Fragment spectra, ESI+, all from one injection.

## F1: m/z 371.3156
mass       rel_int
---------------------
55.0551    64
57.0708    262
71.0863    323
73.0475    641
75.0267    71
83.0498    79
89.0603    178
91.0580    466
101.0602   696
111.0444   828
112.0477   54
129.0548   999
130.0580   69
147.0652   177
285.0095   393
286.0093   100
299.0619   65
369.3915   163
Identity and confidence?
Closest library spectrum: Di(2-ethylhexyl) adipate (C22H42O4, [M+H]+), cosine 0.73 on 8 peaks; too weak to name it. Small ions: 111.0444 C6H7O2+, 101.0602 C5H9O2+, 89.0603 C4H9O2+, 83.0498 C5H7O+, 71.0863 C5H11+, 57.0708 C4H9+, 55.0551 C4H7+. Often a marker: 89.0603 (polyethylene glycol unit); isomers are possible. RT 3291 s.

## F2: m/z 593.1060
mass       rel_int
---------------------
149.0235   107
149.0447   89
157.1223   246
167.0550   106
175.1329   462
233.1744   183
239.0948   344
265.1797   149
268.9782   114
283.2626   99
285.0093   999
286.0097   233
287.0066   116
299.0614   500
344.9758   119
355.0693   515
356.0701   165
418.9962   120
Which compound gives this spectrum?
Reads as siloxane background ion. RT 3286 s.

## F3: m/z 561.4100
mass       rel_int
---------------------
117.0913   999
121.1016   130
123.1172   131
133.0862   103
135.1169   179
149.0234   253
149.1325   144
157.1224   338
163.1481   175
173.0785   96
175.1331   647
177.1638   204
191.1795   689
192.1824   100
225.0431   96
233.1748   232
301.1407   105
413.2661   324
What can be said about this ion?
Small ions: 123.1172 C9H15+, 121.1016 C9H13+, 117.0913 C6H13O2+. RT 3282 s.

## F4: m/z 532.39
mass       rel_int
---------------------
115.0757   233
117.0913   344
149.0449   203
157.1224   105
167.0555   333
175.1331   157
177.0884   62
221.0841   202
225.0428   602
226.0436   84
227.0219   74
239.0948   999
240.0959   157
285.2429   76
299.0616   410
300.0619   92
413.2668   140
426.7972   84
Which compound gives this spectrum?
Small ions: 117.0913 C6H13O2+, 115.0757 C6H11O2+. RT 3286 s.

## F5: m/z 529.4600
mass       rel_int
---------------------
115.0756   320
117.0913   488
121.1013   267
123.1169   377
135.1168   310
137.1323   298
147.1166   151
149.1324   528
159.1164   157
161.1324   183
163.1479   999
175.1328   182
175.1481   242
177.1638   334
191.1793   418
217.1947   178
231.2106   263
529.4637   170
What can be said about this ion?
Small ions: 123.1169 C9H15+, 121.1013 C9H13+, 117.0913 C6H13O2+, 115.0756 C6H11O2+. RT 3266 s.

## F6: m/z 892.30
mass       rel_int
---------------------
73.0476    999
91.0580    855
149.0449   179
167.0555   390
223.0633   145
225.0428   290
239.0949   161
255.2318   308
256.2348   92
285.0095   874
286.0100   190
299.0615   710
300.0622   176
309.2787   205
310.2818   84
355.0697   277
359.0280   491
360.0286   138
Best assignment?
Reads as siloxane background ion. RT 3282 s.

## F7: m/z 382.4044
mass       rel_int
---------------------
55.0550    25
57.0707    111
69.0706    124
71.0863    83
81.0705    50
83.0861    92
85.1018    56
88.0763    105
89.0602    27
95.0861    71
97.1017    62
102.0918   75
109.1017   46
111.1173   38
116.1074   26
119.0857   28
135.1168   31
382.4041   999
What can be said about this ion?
Small ions: 119.0857 C9H11+, 116.1074 C6H14NO+, 111.1173 C8H15+, 109.1017 C8H13+, 102.0918 C5H12NO+, 97.1017 C7H13+, 95.0861 C7H11+, 89.0602 C4H9O2+, 88.0763 C4H10NO+, 85.1018 C6H13+, 83.0861 C6H11+, 81.0705 C6H9+, 71.0863 C5H11+, 69.0706 C5H9+, 57.0707 C4H9+, 55.0550 C4H7+. Often a marker: 89.0602 (polyethylene glycol unit); isomers are possible. RT 3289 s.

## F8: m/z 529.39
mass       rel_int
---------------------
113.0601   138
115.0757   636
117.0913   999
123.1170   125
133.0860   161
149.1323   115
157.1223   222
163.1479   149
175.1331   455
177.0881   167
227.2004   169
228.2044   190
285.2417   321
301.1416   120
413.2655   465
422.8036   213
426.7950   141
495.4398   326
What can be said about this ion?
Small ions: 123.1170 C9H15+, 117.0913 C6H13O2+, 115.0757 C6H11O2+, 113.0601 C6H9O2+. RT 3287 s.

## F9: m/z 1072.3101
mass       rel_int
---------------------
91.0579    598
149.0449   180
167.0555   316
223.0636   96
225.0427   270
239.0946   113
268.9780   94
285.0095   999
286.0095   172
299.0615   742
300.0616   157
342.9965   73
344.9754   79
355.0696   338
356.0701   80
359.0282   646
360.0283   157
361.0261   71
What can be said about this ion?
Reads as siloxane background ion. RT 3278 s.

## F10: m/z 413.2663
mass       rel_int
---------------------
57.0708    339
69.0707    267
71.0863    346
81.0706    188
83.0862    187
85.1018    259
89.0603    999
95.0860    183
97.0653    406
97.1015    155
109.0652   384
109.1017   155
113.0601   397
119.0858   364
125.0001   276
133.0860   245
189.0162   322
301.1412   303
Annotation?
Small ions: 119.0858 C9H11+, 113.0601 C6H9O2+, 109.1017 C8H13+, 109.0652 C7H9O+, 97.1015 C7H13+, 97.0653 C6H9O+, 95.0860 C7H11+, 89.0603 C4H9O2+, 85.1018 C6H13+, 83.0862 C6H11+, 81.0706 C6H9+, 71.0863 C5H11+, 69.0707 C5H9+, 57.0708 C4H9+. Often a marker: 89.0603 (polyethylene glycol unit); isomers are possible. RT 3284 s.

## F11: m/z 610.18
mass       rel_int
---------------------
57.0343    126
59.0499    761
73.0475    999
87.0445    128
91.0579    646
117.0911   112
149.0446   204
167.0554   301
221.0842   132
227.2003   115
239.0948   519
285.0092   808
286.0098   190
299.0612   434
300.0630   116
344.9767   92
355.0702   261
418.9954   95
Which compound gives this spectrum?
Reads as siloxane background ion. A better scan would help confirm this. RT 3266 s.

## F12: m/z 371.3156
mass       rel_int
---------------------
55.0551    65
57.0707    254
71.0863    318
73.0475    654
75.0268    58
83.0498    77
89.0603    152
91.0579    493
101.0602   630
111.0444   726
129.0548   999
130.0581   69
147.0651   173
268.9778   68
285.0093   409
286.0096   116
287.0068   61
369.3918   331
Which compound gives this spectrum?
Small ions: 111.0444 C6H7O2+, 101.0602 C5H9O2+, 89.0603 C4H9O2+, 83.0498 C5H7O+, 71.0863 C5H11+, 57.0707 C4H9+, 55.0551 C4H7+. Often a marker: 89.0603 (polyethylene glycol unit); isomers are possible. RT 3269 s.

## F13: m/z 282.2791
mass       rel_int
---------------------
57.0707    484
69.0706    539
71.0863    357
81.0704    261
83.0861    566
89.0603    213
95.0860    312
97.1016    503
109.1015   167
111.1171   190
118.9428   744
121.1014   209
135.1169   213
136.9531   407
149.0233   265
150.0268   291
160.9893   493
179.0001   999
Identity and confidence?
Small ions: 111.1171 C8H15+, 109.1015 C8H13+, 97.1016 C7H13+, 95.0860 C7H11+, 83.0861 C6H11+, 81.0704 C6H9+, 71.0863 C5H11+, 69.0706 C5H9+, 57.0707 C4H9+. RT 3293 s.

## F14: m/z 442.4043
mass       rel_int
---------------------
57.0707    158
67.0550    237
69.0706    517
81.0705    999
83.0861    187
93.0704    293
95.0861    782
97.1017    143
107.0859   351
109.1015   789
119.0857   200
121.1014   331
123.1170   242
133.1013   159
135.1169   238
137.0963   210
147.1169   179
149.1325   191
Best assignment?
Small ions: 123.1170 C9H15+, 121.1014 C9H13+, 119.0857 C9H11+, 109.1015 C8H13+, 107.0859 C8H11+, 97.1017 C7H13+, 95.0861 C7H11+, 93.0704 C7H9+, 83.0861 C6H11+, 81.0705 C6H9+, 69.0706 C5H9+, 67.0550 C5H7+, 57.0707 C4H9+. RT 3285 s.

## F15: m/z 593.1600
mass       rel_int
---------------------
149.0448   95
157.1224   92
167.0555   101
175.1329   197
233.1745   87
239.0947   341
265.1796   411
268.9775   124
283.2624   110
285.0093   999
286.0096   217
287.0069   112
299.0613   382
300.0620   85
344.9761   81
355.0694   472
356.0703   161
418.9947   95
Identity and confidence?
Reads as siloxane background ion. RT 3268 s.

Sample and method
Sample origin: Theonella swinhoei
Instrument: Q Exactive
Preparation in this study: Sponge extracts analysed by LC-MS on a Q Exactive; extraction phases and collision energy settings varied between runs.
Dataset: Theonella swinhoei (white chemotype)
